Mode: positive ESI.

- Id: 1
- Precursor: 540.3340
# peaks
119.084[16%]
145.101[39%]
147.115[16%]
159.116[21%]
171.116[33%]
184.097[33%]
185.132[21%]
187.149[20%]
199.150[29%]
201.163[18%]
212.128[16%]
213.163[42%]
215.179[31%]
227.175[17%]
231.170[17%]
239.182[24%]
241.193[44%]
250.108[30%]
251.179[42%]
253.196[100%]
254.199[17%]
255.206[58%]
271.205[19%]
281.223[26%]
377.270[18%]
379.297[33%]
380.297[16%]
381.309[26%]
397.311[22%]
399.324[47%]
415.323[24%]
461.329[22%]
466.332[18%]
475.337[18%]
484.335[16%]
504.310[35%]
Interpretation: Composition C29H50NO6S+; not identified further. Likely class: Steroids and steroid derivatives. A better scan would help confirm this. (p = 0.96). RT 4.6 min.
Peak assignments: 145.101: C11H13+; 147.115: C11H15+; 159.116: C12H15+; 171.116: C13H15+; 184.097: C9H14NO3+; 185.132: C14H17+; 187.149: C14H19+; 199.150: C12H23S+; 201.163: C15H21+; 212.128: C11H18NO3+; 213.163: C16H21+; 215.179: C16H23+; 239.182: C15H27S+; 241.193: C18H25+; 250.108: C13H16NO4+; 251.179: C19H23+; 271.205: C19H27O+; 379.297: C27H39O+; 399.324: C27H43O2+; 475.337: C29H47O5+ loss of H3NOS; 504.310: C29H46NO4S+ loss of 2 H2O

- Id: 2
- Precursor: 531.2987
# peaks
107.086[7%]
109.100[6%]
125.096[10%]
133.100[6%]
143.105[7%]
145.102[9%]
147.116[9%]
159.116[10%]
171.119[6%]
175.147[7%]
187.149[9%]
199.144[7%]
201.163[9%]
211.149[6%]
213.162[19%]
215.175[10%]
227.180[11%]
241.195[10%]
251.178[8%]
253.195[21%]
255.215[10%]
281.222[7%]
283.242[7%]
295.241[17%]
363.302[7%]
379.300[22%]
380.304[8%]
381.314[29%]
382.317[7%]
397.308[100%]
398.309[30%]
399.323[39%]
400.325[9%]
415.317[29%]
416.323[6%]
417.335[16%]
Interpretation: Composition C27H47O8S+; not identified further. Some main peaks are unassigned, so the spectrum may be mixed. RT 5.0 min.

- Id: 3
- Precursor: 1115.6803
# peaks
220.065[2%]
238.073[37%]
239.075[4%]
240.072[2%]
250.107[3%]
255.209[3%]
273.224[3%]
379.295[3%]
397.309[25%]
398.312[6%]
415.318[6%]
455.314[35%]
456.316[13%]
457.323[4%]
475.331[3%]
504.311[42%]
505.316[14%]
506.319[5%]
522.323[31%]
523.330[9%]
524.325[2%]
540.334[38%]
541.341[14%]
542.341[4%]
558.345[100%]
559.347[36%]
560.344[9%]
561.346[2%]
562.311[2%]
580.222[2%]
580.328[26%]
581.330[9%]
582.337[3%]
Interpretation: Tentative composition C58H103N2O14S2+. Some main peaks are unassigned, so the spectrum may be mixed. RT 4.8 min.

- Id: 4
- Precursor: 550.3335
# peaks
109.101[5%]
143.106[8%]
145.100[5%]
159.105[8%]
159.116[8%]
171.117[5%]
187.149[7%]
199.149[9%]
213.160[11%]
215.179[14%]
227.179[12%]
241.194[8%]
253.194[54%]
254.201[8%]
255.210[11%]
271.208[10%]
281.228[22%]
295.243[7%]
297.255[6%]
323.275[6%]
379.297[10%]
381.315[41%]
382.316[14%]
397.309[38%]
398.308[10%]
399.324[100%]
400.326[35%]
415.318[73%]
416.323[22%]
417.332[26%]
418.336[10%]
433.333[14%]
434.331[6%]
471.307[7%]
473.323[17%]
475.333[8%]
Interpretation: Composition C27H52NO8S+; not identified further. RT 4.7 min.

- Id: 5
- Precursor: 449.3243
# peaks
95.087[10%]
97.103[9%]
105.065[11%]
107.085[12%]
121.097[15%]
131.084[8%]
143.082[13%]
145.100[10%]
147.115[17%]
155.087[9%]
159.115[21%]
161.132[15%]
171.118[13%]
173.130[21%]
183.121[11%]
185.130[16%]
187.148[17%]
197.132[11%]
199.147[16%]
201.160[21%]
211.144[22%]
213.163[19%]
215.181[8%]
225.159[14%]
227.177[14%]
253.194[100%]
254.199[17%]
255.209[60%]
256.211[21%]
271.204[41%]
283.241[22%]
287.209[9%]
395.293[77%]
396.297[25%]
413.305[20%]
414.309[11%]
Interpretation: Composition C27H45O5+; not identified further. Likely class: Steroids and steroid derivatives. (p = 1.00). RT 5.0 min.
Candidates, with the chance of each: CC(CCC(O)C(C)C1C(O)CC2C3C(O)CC4CC(O)CCC4(C)C3CCC21C)C(=O)O as [M+H-H2O]+, p=0.17; CC(CCC(O)C(C)C1CCC2C3C(O)CC4CC(O)CCC4(C)C3CC(O)C12C)C(=O)O as [M+H-H2O]+, p=0.09; CC1CCC(C(C)C2CCC3C4C(O)CC5CC(O)CCC5(C)C4CC(O)C23C)OC1=O as [M+H]+, p=0.03; CC(CCC(O)C(C)C(=O)O)C1C(O)CC2C3C(O)CC4CC(O)CCC4(C)C3CCC21C as [M+H-H2O]+, p=0.03; something else, p=0.68
Peak assignments: 107.085: C8H11+; 131.084: C10H11+; 145.100: C11H13+; 147.115: C11H15+; 159.115: C12H15+; 161.132: C12H17+; 171.118: C13H15+; 187.148: C14H19+; 197.132: C15H17+; 199.147: C15H19+; 213.163: C16H21+; 215.181: C16H23+; 227.177: C17H23+; 255.209: C19H27+; 271.204: C19H27O+; 283.241: C21H31+; 395.293: C27H39O2+ loss of 3 H2O; 413.305: C27H41O3+ loss of 2 H2O

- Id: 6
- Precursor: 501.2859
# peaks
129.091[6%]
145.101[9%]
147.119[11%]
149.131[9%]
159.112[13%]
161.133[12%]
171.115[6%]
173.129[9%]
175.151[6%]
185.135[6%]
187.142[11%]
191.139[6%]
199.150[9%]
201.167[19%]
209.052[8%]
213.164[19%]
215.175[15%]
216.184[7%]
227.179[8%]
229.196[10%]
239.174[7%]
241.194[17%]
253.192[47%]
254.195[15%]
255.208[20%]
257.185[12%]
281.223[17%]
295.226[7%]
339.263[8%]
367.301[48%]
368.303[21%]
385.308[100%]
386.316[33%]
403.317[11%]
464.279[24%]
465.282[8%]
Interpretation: Composition C26H45O7S+; not identified further. Some main peaks are unassigned, so the spectrum may be mixed. RT 4.6 min.

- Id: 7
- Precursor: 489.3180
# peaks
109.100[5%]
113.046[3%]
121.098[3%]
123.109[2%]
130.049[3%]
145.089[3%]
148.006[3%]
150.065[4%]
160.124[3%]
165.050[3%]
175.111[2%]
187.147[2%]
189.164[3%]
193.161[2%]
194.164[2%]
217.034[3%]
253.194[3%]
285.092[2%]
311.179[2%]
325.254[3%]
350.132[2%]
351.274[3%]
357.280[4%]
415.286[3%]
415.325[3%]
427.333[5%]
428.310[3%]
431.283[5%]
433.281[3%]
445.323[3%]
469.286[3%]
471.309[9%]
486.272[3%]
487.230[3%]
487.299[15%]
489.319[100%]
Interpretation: Composition C27H46NaO6+; not identified further. A better scan would help confirm this. RT 5.1 min.

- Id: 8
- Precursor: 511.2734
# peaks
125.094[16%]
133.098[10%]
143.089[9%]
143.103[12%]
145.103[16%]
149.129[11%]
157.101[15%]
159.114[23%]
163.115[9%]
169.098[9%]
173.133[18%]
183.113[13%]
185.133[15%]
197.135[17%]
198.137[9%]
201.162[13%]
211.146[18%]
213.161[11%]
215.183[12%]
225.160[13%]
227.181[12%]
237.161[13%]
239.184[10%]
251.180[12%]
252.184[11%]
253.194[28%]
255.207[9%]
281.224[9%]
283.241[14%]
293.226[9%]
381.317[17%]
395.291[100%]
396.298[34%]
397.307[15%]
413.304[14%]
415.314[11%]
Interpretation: Composition C27H43O7S+; not identified further. A better scan would help confirm this. Some main peaks are unassigned, so the spectrum may be mixed. RT 4.8 min.

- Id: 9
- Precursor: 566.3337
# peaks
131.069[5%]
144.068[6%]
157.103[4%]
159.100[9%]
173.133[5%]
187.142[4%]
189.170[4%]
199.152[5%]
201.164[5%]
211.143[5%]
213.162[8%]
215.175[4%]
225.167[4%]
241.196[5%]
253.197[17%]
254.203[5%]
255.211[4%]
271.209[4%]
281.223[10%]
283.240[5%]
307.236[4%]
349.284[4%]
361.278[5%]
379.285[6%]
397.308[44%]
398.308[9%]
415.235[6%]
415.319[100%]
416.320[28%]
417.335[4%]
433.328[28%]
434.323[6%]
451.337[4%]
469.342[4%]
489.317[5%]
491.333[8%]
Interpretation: Composition C27H52NO9S+; not identified further. This ion alone may not settle the call. RT 4.5 min.

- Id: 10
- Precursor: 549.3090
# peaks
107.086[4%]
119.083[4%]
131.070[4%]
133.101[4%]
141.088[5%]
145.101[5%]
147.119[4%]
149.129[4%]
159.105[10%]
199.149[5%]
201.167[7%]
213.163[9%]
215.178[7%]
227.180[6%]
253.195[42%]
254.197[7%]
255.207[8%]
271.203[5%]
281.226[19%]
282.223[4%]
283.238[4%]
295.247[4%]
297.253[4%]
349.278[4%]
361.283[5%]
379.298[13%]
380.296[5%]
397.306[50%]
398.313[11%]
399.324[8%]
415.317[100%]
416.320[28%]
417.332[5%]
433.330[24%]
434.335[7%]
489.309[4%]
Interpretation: Composition C27H49O9S+; not identified further. A better scan would help confirm this. Some main peaks are unassigned, so the spectrum may be mixed. RT 5.0 min.

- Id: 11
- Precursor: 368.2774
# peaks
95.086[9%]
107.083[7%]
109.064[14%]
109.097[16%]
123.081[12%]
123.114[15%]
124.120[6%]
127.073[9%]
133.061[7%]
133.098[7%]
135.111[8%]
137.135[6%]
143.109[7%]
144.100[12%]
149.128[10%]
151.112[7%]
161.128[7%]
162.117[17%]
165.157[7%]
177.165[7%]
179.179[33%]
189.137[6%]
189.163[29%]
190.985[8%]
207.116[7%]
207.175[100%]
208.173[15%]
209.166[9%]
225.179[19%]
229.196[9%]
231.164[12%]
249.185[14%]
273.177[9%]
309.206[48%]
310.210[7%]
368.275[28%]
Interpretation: Tentative composition C21H38NO4+. Likely class: Fatty Acyls. (p = 0.90). RT 5.0 min.
Peak assignments: 95.086: C7H11+; 109.064: C7H9O+; 123.081: C8H11O+; 144.100: C7H14NO2+; 151.112: C10H15O+; 179.179: C13H23+; 189.163: C14H21+; 207.175: C14H23O+; 249.185: C16H25O2+; 309.206: C18H29O4+ loss of C3H9N; 368.275: C21H38NO4+ precursor

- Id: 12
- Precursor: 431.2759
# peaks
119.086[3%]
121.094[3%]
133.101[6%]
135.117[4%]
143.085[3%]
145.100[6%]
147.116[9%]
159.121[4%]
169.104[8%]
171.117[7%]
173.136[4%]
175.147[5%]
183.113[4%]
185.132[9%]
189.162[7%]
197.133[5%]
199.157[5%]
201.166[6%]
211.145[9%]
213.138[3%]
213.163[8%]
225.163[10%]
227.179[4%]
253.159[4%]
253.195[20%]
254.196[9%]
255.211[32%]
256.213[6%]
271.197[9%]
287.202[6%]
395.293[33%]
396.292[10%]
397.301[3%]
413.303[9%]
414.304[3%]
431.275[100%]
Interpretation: Tentative composition C24H40NaO5+. A better scan would help confirm this. (p = 0.77). RT 5.0 min.
Peak assignments: 119.086: C9H11+; 133.101: C10H13+; 135.117: C10H15+; 143.085: C11H11+; 147.116: C11H15+; 171.117: C13H15+; 175.147: C13H19+; 185.132: C14H17+; 197.133: C15H17+; 225.163: C17H21+; 227.179: C17H23+; 255.211: C19H27+; 287.202: C19H27O2+; 431.275: C24H40NaO5+ precursor

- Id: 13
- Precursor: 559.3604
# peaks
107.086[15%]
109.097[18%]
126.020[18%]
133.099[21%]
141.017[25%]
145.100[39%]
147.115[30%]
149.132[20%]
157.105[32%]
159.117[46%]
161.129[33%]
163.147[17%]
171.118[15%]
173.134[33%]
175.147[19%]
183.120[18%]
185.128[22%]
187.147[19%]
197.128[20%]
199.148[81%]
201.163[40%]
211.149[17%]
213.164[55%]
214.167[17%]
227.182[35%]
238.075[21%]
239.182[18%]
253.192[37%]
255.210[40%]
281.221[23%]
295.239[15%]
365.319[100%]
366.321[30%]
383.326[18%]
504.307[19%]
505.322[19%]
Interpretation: Tentative composition C33H51O7+. (p = 0.80). RT 5.0 min.
Peak assignments: 107.086: C8H11+; 141.017: C6H5O4+; 145.100: C11H13+; 147.115: C11H15+; 149.132: C11H17+; 159.117: C12H15+; 163.147: C12H19+; 171.118: C13H15+; 175.147: C13H19+; 187.147: C14H19+; 199.148: C15H19+; 201.163: C15H21+; 211.149: C16H19+; 213.164: C16H21+; 255.210: C19H27+; 295.239: C22H31+; 365.319: C27H41+

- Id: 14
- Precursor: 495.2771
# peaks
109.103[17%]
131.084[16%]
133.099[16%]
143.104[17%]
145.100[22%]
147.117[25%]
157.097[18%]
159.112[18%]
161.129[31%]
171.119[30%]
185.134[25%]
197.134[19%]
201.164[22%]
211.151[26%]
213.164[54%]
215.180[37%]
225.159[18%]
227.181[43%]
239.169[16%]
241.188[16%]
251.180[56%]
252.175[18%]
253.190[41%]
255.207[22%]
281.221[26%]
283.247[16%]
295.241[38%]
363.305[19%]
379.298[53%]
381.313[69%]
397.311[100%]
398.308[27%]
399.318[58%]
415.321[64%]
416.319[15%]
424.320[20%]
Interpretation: Ion C27H43O6S+, likely [M+H-2H2O]+ of C27H46O8S; structure open. (p = 0.76). RT 4.9 min.
Candidates for C27H46O8S [M+H-2H2O]+, with the chance of each: CC(CCC1OCC1COS(=O)(=O)O)C1CCC2C3C(O)CC4CC(O)CCC4(C)C3CC(O)C12C (in silico), p=0.08; CC(COS(=O)(=O)O)C(=O)CCC(C)C1CCC2C3C(O)CC4CC(O)CCC4(C)C3CC(O)C12C (in silico), p=0.03; something else, p=0.89
Peak assignments: 131.084: C10H11+; 145.100: C11H13+; 147.117: C11H15+; 171.119: C10H19S+; 185.134: C11H21S+; 201.164: C15H21+; 211.151: C13H23S+; 213.164: C16H21+; 215.180: C16H23+; 283.247: C18H35S+; 295.241: C22H31+; 363.305: C24H43S+; 397.311: C27H41O2+ loss of H2O4S; 415.321: C27H43O3+ loss of SO3

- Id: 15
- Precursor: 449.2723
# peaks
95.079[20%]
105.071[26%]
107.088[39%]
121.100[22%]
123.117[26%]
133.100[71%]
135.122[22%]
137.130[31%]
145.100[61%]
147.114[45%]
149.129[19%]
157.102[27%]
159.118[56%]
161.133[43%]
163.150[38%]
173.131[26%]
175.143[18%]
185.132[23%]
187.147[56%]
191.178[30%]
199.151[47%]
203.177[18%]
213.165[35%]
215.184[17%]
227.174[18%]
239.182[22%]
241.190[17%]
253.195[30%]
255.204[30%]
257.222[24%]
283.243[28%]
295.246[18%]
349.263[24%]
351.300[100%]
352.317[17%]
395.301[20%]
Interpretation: Tentative composition C26H41O4S+. This ion alone may not settle the call. (p = 0.68). RT 4.8 min.
Peak assignments: 121.100: C9H13+; 123.117: C9H15+; 133.100: C10H13+; 145.100: C11H13+; 157.102: C12H13+; 159.118: C12H15+; 161.133: C12H17+; 173.131: C13H17+; 185.132: C14H17+; 187.147: C14H19+; 191.178: C14H23+; 199.151: C12H23S+; 215.184: C13H27S+; 239.182: C15H27S+; 253.195: C19H25+; 295.246: C19H35S+

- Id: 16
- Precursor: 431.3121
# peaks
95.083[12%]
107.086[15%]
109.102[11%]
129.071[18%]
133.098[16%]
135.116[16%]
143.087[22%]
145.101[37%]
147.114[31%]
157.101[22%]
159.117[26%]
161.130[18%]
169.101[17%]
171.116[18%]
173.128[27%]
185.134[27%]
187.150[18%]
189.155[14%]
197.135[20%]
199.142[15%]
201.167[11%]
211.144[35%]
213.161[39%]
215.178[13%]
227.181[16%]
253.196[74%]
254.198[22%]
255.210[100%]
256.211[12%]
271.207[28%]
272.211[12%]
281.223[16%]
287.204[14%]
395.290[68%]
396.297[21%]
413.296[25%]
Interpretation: Ion C27H43O4+, likely [M+H-2H2O]+ of C27H46O6; structure open. Likely class: Steroids and steroid derivatives. (p = 0.80). RT 5.0 min.
Peak assignments: 107.086: C8H11+; 109.102: C8H13+; 129.071: C10H9+; 135.116: C10H15+; 145.101: C11H13+; 157.101: C12H13+; 159.117: C12H15+; 169.101: C13H13+; 171.116: C13H15+; 185.134: C14H17+; 215.178: C16H23+; 227.181: C17H23+; 253.196: C19H25+; 255.210: C19H27+; 271.207: C19H27O+; 281.223: C21H29+; 395.290: C27H39O2+ loss of 2 H2O

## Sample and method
Source given for the study: animalia
Instrument: maXis
Preparation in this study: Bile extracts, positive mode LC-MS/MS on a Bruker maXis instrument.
Method: positive mode LC-MS/MS, maXis
Material: bile
Project: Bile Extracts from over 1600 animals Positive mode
